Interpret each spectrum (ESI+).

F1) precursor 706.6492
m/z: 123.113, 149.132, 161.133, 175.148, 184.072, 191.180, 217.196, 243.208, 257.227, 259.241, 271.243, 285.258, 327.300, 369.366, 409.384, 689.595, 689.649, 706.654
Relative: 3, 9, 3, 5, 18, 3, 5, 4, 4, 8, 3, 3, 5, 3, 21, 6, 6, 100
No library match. No confident formula. Small ions: 161.133 C12H17+, 149.132 C11H17+. It comes off at 10.0 min.

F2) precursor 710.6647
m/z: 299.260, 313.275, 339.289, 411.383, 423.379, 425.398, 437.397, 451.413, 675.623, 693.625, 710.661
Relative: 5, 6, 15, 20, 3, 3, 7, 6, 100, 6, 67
Composition C44H88NO5+; not identified further. It comes off at 9.4 min.

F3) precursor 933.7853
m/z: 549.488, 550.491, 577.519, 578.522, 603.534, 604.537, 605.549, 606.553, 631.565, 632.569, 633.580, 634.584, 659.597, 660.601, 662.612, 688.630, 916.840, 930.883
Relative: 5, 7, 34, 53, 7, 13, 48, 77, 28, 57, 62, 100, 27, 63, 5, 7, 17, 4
Tentative composition C61H105O6+. It comes off at 11.0 min.

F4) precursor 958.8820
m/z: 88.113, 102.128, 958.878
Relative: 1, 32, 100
Tentative composition C61H116NO6+. It comes off at 10.4 min.

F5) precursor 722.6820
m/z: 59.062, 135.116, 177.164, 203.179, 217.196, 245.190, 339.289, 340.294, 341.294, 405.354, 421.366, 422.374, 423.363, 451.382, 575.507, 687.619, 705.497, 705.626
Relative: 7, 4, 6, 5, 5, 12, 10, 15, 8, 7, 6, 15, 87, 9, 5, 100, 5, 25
Tentative composition C49H88NO2+. It comes off at 9.0 min.

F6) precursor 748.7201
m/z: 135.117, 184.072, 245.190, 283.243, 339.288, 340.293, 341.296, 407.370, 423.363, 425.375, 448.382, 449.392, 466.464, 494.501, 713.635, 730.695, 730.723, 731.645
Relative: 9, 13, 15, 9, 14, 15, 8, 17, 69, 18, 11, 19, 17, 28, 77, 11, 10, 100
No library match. No confident formula. Small ions: 135.117 C10H15+. It comes off at 9.1 min.

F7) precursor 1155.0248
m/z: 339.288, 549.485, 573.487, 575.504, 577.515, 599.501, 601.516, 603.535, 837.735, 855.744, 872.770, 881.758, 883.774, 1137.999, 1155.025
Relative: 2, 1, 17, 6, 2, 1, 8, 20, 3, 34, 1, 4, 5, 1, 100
Tentatively CCCCCC=CCC=CCCCCCCCC(=O)OCC(COC(=O)CCCCCCCC=CCC=CCCCCC)OC(=O)CCCC(CCCCCCCCCCCCC)OC(=O)CCCCCCCCCCCCCCC or a related isomer (C73H132O8, [M+NH4]+). It comes off at 11.2 min.

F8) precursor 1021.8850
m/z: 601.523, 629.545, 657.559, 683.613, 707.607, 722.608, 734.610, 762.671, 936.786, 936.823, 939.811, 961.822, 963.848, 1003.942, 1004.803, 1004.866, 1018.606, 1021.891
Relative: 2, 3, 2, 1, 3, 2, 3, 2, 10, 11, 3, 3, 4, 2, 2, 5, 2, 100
Tentative composition C65H117N2O6+. This ion alone may not settle the call. It comes off at 10.8 min.
Peak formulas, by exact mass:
601.523: C42H67NO+•
629.545: C36H73N2O6+
657.559: C41H73N2O4+
707.607: C46H79N2O3+
722.608: C47H80NO4+
734.610: C48H80NO4+
936.786: C59H104N2O6+•
961.822: C63H109O6+ (C2H8N2 lost)
963.848: C62H111N2O5+ (C3H6O lost)
1004.866: C65H114NO6+ (NH3 lost)
1021.891: C65H117N2O6+ precursor

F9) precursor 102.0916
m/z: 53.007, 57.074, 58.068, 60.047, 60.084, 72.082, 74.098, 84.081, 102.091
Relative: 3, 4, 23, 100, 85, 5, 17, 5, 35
Tentative composition C5H12NO+. It comes off at 11.2 min.

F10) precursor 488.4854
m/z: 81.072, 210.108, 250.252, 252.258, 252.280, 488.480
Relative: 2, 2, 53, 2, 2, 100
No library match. Formula candidates: C33H62NO+ (score 0.50, explains 65%). It comes off at 9.7 min.

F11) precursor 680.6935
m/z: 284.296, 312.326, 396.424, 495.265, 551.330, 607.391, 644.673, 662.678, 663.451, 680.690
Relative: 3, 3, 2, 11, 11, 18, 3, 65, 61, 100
Likely formula C44H89NO3 ([M+H]+, ion C44H90NO3+). It comes off at 9.4 min.

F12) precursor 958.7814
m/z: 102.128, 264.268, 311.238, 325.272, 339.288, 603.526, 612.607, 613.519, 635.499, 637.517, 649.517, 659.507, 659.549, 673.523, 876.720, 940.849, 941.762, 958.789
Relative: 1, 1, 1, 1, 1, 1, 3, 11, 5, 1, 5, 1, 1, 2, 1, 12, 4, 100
Composition C62H104NO6+; not identified further. Class: Glycerolipids. It comes off at 10.2 min.
Peak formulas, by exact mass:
264.268: C18H34N+
311.238: C22H31O+
325.272: C20H37O3+
339.288: C21H39O3+
612.607: C42H78NO+
613.519: C40H69O4+
635.499: C42H67O4+
637.517: C42H69O4+
649.517: C43H69O4+
876.720: C60H94NO3+ (C2H10O3 lost)
941.762: C62H101O6+ (NH3 lost)
958.789: C62H104NO6+ precursor

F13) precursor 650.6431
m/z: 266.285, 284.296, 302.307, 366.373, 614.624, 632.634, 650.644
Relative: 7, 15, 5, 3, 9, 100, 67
Tentatively the lipid Cer 42:1;O2 (C42H83NO3, [M+H]+). It comes off at 8.6 min.
Peak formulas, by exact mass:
266.285: C18H36N+
284.296: C18H38NO+
302.307: C18H40NO2+
614.624: C42H80NO+ (2 H2O lost)
632.634: C42H82NO2+ (H2O lost)
650.644: C42H84NO3+ precursor

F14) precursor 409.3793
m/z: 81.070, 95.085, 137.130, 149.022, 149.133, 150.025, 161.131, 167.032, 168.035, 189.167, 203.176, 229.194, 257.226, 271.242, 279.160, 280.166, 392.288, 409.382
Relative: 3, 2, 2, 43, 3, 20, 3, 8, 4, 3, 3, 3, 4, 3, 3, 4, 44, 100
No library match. No confident formula. Small ions: 149.133 C11H17+, 95.085 C7H11+, 81.070 C6H9+. It comes off at 9.3 min.

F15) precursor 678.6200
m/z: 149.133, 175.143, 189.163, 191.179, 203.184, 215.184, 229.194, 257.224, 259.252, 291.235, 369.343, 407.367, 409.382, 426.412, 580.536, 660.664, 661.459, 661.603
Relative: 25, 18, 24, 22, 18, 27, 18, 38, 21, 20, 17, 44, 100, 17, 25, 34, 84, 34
Tentative composition C46H80NO2+. It comes off at 9.7 min.

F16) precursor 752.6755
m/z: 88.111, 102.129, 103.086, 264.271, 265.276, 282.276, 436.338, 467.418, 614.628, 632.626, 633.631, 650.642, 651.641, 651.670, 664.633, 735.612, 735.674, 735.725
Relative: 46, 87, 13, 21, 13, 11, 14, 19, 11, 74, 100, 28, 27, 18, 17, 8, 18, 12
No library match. No confident formula. Small ions: 103.086 C4H11N2O+, 88.111 C5H14N+. It comes off at 8.9 min.

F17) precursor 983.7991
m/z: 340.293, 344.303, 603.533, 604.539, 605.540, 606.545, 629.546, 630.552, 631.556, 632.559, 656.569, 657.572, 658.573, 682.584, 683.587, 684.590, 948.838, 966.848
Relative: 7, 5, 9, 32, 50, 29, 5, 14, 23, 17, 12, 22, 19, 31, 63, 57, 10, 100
Tentative composition C63H108NaO6+. This ion alone may not settle the call. It comes off at 10.8 min.

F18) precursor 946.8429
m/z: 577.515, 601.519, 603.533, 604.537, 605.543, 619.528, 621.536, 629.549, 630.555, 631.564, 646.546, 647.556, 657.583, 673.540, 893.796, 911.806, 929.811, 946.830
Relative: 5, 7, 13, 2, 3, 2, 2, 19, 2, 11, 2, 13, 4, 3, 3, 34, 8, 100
Tentative composition C59H112NO7+. It comes off at 9.8 min.
Peak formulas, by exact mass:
601.519: C39H69O4+
603.533: C39H71O4+
619.528: C39H71O5+
629.549: C41H73O4+
631.564: C41H75O4+
657.583: C43H77O4+
893.796: C59H105O5+ (2 H2O + NH3 lost)
911.806: C59H107O6+ (H2O + NH3 lost)
929.811: C59H109O7+ (NH3 lost)

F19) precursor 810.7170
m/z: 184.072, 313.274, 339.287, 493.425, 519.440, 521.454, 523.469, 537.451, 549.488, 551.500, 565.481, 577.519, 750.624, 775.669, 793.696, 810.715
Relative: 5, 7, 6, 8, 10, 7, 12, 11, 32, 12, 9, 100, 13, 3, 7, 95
Likely formula C49H92O7 ([M+NH4]+, ion C49H96NO7+). It comes off at 9.0 min.
Peak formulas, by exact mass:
313.274: C19H37O3+
339.287: C21H39O3+
493.425: C31H57O4+
521.454: C33H61O4+
523.469: C33H63O4+
537.451: C33H61O5+
549.488: C35H65O4+
551.500: C35H67O4+
565.481: C35H65O5+
577.519: C37H69O4+
810.715: C49H96NO7+ precursor

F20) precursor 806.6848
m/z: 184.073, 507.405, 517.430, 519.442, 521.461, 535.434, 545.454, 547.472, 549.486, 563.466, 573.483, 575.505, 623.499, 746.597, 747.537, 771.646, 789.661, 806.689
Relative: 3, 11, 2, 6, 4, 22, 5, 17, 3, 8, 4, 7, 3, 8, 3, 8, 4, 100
Tentative composition C49H92NO7+. It comes off at 8.5 min.
Peak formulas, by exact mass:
184.073: C9H12O4+•
507.405: C31H55O5+
519.442: C33H59O4+
535.434: C33H59O5+
545.454: C35H61O4+
547.472: C35H63O4+
549.486: C35H65O4+
563.466: C35H63O5+
575.505: C37H67O4+
771.646: C49H87O6+ (H2O + NH3 lost)
789.661: C49H89O7+ (NH3 lost)
806.689: C49H92NO7+ precursor

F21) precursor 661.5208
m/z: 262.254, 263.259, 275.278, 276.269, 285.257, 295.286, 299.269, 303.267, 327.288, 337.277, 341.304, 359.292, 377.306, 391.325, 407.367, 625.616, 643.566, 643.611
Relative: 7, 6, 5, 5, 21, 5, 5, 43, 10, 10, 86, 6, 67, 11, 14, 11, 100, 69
Tentative composition C39H74KO5+. This ion alone may not settle the call. It comes off at 8.5 min.
Peak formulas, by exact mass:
285.257: C21H33+
303.267: C21H35O+
327.288: C20H39O3+
341.304: C21H41O3+
359.292: C24H39O2+
377.306: C24H41O3+
407.367: C25H52KO+

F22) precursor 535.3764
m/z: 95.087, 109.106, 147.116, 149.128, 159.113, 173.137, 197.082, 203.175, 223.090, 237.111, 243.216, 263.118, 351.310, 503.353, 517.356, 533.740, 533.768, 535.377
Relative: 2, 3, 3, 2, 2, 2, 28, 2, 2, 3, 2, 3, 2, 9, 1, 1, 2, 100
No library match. No confident formula. Small ions: 149.128 C6H17N2O2+, 147.116 C11H15+. It comes off at 10.0 min.

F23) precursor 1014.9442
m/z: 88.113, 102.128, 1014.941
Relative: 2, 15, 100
Tentative composition C65H124NO6+. It comes off at 10.9 min.

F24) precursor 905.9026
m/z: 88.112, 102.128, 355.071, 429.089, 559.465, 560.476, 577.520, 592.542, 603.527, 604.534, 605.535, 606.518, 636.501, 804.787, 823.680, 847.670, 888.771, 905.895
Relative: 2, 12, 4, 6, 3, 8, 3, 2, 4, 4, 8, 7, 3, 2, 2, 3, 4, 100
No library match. No confident formula. Small ions: 102.128 C6H16N+, 88.112 C5H14N+. It comes off at 9.8 min.

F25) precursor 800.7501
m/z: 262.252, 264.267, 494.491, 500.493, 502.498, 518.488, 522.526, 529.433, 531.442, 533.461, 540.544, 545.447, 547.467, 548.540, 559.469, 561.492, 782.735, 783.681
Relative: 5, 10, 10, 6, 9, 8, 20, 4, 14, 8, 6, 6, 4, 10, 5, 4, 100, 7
Likely formula C52H97NO4 ([M+H]+, ion C52H98NO4+). It comes off at 9.5 min.
Peak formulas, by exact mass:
262.252: C18H32N+
494.491: C32H64NO2+
502.498: C34H64NO+
522.526: C34H68NO2+
531.442: C34H59O4+
548.540: C36H70NO2+
559.469: C36H63O4+
782.735: C52H96NO3+ (H2O lost)
Ranked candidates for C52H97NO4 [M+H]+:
CCCCCC=CCC=CCCCCCCCC(=O)OCC(NC(=O)CCCCCCCCCCCCCCC)C(O)C=CCCCCCCCCCCCCC (in silico) 8%
CCCCCC=CCC=CCCCCCCCC(=O)NC(COC(=O)CCCCCCCCCCCCCCC)C(O)C=CCCCCCCCCCCCCC (in silico) 3%
none of these 89%

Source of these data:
Organism: Homo sapiens
Sample metadata: time: 24 h; genotype: GCKR wild-type overexpression; medium: delipidated serum DMEM; strain: HuH-7 Lok; treatment: oleic acid 200 uM; method: positive mode QTOF lipidomics; material: cultured hepatoma cells
Title: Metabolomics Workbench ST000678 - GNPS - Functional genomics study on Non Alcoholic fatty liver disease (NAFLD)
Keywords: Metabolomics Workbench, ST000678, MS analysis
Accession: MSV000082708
